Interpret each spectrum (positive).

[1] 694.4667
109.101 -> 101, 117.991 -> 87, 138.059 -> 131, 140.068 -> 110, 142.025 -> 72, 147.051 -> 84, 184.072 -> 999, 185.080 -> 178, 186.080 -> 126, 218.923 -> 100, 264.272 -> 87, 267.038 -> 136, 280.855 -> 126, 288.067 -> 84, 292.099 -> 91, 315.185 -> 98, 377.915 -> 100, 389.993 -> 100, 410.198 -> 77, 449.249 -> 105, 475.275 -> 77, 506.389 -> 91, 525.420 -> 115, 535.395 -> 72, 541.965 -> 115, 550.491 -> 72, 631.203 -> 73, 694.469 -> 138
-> A weak lead: PS 29:0, C35H68NO10P, [M+H]+. Confidence 0.58. Eluted at 8.1 min.
Peak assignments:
  109.101: C8H13+
  142.025: C2H9NO4P+
  185.080: C9H13O4+
  449.249: C18H42O10P+
  535.395: C32H55O6+ loss of C3H14NO4P
  694.469: C35H69NO10P+ precursor

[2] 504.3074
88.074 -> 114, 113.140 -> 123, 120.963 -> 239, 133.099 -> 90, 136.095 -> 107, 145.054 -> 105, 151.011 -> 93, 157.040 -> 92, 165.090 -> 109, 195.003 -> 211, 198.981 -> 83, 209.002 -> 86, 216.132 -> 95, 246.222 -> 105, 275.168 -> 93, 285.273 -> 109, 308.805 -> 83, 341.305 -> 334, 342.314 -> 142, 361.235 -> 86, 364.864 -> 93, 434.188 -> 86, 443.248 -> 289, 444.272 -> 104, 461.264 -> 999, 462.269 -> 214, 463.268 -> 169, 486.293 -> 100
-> Probably LPE 18:0, C23H48NO7P, as [M+Na]+. Confidence 0.75. Eluted at 7.4 min.
Peak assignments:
  88.074: C4H10NO+
  165.090: C10H13O2+
  246.222: C17H28N+
  341.305: C21H41O3+ loss of C2H7NNaO4P
  443.248: C21H41NaO6P+ loss of C2H7NO
  461.264: C21H43NaO7P+ loss of C2H5N
  486.293: C23H46NNaO6P+ loss of H2O

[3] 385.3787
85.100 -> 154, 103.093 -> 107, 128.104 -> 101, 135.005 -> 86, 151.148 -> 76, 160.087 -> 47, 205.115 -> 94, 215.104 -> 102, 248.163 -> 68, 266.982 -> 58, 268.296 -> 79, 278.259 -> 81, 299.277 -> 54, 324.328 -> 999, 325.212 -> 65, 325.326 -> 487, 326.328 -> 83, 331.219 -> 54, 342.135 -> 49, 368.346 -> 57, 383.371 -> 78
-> Ion formula probably C23H49N2O2+. Confidence 0.63. Eluted at 7.6 min.
Peak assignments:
  85.100: C6H13+
  151.148: C11H19+
  324.328: C21H42NO+ loss of C2H7NO
Ranked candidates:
  0.17 N,N-dimethyl-3-(octadecanoylamino)propan-1-amine oxide, CCCCCCCCCCCCCCCCCC(=O)NCCC[N+](C)(C)[O-] as [M+H]+
  0.03 N-(9-methyldecyl)-10-oxododecanamide, CCC(=O)CCCCCCCCC(=O)NCCCCCCCCC(C)C as [M+NH4]+
  0.80 none of these

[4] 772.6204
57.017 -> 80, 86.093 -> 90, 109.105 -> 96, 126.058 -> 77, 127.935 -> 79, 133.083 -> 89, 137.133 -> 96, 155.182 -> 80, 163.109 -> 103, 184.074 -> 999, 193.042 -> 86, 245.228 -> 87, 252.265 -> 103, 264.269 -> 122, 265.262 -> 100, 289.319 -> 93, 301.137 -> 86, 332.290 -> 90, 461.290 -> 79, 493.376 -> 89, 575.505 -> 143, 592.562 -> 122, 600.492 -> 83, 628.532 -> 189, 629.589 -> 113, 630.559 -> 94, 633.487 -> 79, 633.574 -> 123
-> Probably PC O-36:2, C44H86NO7P, as [M+H]+. Confidence 0.75. Eluted at 8.2 min.
Peak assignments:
  137.133: C10H17+
  245.228: C18H29+
  264.269: C18H34N+
  575.505: C37H67O4+ loss of C7H20NO3P
  592.562: C38H74NO3+ loss of C6H13O4P
  629.589: C42H77O3+ loss of C2H10NO4P
  630.559: C37H77NO4P+ loss of C7H10O3
  633.487: C35H70O7P+ loss of C9H17N

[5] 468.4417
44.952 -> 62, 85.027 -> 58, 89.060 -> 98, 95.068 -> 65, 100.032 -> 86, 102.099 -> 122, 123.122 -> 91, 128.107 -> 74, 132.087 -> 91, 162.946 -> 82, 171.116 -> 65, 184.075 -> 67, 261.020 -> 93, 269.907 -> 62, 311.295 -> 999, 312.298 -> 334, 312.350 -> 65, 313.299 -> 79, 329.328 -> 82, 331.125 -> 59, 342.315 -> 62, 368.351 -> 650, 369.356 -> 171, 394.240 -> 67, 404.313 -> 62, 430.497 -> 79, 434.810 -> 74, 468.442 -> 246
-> Ion formula probably C29H58NO3+. Confidence 0.63. Eluted at 8.3 min.
Peak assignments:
  128.107: C7H14NO+
  171.116: C13H15+
  311.295: C20H39O2+ loss of C9H19NO
  368.351: C23H46NO2+ loss of C6H12O
  468.442: C29H58NO3+ precursor

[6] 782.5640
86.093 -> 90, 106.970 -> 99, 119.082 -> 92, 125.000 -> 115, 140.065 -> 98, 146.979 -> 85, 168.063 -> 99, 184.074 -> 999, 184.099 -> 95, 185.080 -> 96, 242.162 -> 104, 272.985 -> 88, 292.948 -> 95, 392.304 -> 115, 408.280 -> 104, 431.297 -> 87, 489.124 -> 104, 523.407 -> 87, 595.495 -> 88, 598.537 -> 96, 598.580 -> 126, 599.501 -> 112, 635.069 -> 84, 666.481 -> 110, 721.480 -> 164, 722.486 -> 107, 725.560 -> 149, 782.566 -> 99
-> Ion formula probably C44H81NO8P+. Confidence 0.55. Eluted at 7.6 min.
Peak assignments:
  125.000: C2H6O4P+
  599.501: C39H67O4+ loss of C5H14NO4P
  666.481: C38H69NO6P+ loss of C6H12O2
  782.566: C44H81NO8P+ precursor

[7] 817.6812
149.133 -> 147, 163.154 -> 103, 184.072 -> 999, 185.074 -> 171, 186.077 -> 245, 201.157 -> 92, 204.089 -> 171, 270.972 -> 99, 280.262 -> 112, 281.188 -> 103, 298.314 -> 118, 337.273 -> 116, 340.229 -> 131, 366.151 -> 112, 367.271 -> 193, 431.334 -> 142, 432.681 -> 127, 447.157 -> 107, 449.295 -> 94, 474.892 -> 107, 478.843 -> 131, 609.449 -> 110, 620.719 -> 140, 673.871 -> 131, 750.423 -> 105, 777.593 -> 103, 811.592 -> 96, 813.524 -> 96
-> A weak lead: PC O-38:2, C46H90NO7P, [M+NH4]+. Confidence 0.58. Eluted at 7.5 min.
Peak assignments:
  280.262: C18H34NO+

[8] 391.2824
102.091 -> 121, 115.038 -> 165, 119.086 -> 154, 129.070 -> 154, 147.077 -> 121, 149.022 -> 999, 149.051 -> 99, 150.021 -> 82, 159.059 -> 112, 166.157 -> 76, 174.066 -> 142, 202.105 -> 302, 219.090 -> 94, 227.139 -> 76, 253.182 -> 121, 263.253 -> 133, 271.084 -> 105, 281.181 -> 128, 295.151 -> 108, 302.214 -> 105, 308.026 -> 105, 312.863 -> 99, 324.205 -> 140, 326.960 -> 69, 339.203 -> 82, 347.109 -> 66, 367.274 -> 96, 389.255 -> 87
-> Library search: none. No confident formula. By mass alone: 129.070 C10H9+, 119.086 C9H11+, 115.038 C5H7O3+. Eluted at 4.1 min.

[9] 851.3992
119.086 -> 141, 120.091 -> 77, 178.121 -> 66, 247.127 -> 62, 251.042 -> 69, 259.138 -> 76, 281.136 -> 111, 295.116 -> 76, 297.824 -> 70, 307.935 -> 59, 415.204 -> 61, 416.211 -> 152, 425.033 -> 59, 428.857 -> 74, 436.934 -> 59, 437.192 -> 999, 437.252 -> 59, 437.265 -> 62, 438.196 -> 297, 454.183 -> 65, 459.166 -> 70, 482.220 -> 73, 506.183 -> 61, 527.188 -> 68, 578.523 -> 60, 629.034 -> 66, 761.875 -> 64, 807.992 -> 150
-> Ion formula probably C48H60NaO12+. This scan alone may not settle the call. Confidence 0.77. Eluted at 6.0 min.
Peak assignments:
  119.086: C9H11+
  459.166: C24H27O9+

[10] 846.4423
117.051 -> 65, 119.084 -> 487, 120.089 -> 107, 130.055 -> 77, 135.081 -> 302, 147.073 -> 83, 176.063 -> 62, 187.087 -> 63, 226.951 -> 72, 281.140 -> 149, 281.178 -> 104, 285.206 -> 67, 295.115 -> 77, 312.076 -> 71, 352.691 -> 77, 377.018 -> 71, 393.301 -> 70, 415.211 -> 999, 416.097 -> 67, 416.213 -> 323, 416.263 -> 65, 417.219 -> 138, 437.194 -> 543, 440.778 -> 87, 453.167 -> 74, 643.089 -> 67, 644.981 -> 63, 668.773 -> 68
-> Ion formula probably C48H64NO12+. This ion alone may not settle the call. Confidence 0.72. Eluted at 6.0 min.
Peak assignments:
  135.081: C9H11O+
  285.206: C16H29O4+
  295.115: C15H19O6+
  415.211: C24H31O6+
  416.097: C20H18NO9+
  416.263: C21H38NO7+
  437.194: C26H29O6+
  453.167: C29H25O5+

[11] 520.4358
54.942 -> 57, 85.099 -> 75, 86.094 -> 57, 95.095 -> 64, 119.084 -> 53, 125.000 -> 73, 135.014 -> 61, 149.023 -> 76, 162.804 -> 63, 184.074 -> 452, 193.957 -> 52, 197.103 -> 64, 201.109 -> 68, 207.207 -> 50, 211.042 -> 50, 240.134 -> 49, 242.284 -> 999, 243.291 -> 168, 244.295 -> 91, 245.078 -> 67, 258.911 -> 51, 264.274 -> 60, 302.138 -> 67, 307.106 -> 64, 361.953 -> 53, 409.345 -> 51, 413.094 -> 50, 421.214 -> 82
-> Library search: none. Formula candidates: C32H58NO4+, score 0.27. Eluted at 7.3 min.

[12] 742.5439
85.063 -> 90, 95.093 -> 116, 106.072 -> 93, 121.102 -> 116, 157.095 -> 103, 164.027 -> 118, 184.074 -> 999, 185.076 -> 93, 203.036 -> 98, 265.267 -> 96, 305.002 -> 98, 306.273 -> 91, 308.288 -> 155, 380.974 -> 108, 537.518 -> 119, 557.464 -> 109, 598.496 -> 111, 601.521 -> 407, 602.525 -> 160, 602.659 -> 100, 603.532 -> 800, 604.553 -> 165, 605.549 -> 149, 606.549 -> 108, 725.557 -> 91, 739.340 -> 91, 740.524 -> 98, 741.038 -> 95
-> Ion formula probably C41H77NO8P+. Likely class: Glycerophospholipids. This scan alone may not settle the call. Confidence 0.83. Eluted at 8.2 min.
Peak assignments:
  85.063: C5H9O+
  598.496: C35H69NO4P+ loss of C6H8O4
  601.521: C39H69O4+ loss of C2H8NO4P
  603.532: C39H71O4+ loss of C2H6NO4P
  605.549: C39H73O4+ loss of C2H4NO4P

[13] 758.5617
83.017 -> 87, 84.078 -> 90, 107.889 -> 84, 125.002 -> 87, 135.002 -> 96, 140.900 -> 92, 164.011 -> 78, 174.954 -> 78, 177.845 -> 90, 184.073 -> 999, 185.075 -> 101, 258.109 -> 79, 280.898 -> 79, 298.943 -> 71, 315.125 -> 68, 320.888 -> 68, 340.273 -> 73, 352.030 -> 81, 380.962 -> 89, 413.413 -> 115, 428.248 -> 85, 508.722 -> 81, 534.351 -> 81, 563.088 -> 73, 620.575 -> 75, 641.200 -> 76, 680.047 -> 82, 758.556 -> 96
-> C42H81NO8P+; most likely C42H80NO8P as [M+H]+. No structure assigned. This scan alone may not settle the call. Confidence 0.81. Eluted at 6.3 min.
Peak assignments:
  258.109: C8H21NO6P+
  413.413: C30H53+
  534.351: C27H53NO7P+

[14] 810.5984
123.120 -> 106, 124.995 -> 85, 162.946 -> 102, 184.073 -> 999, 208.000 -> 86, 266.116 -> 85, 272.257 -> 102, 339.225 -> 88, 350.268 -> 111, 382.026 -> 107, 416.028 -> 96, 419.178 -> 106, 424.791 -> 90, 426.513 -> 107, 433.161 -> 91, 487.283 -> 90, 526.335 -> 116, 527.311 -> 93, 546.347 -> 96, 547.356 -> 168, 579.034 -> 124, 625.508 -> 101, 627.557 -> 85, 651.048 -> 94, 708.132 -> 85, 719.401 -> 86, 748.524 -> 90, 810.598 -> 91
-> Probably PC 38:4, C46H84NO8P, as [M+H]+. Confidence 0.75. Eluted at 7.4 min.
Peak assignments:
  208.000: C5H7NO6P+
  272.257: C16H34NO2+
  350.268: C21H36NO3+
  487.283: C25H44O7P+
  527.311: C28H48O7P+
  748.524: C43H75NO7P+ loss of C3H10O
  810.598: C46H85NO8P+ precursor

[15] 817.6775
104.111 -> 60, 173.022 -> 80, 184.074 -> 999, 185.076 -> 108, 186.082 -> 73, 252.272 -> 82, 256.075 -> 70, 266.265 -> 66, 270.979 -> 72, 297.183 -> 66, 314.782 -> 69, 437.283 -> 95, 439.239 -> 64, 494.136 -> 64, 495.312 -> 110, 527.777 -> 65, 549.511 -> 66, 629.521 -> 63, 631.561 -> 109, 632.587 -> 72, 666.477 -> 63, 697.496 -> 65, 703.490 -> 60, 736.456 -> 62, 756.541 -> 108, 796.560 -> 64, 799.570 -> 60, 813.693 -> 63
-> Probably PC O-38:2, C46H90NO7P, as [M+NH4]+. Confidence 0.75. Eluted at 8.2 min.

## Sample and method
Source given for the study: Homo sapiens
Instrument: maXis
Preparation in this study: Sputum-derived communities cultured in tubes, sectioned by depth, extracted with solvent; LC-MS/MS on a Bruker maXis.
Sample: material: sputum culture section; treatment: untreated
Project: 3D WinCF Tubes
Tags: cystic fibrosis
